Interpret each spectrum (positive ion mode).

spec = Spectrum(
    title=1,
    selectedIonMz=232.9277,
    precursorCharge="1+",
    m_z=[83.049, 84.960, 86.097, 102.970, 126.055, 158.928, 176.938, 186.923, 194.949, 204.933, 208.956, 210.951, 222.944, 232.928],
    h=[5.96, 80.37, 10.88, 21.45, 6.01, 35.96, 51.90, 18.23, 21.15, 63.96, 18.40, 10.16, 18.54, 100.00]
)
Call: Reads as inorganic or metal-containing ion. Eluted at 521 s.

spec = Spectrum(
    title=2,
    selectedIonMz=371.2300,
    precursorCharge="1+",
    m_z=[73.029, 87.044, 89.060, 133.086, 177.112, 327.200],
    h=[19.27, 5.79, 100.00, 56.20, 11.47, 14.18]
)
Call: Low-mass fragments fit 133.086 C6H13O3+, 89.060 C4H9O2+, 87.044 C4H7O2+, 73.029 C3H5O2+. Commonly read as 133.086 (polyethylene glycol unit), 89.060 (polyethylene glycol unit), though other structures fit. Formula: undetermined. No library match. Eluted at 522 s.

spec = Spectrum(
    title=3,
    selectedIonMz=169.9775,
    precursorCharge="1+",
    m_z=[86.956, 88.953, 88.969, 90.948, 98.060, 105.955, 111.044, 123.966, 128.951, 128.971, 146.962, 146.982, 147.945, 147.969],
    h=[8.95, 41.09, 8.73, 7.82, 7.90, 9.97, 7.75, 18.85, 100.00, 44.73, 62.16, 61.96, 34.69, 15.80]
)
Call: Reads as inorganic or metal-containing ion. Eluted at 523 s.

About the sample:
Source given for the study: environmental samples
MS platform: Q Exactive
Preparation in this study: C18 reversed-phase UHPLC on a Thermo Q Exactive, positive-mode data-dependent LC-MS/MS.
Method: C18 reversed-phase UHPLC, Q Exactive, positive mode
Title: EMP 500 Metabolomics
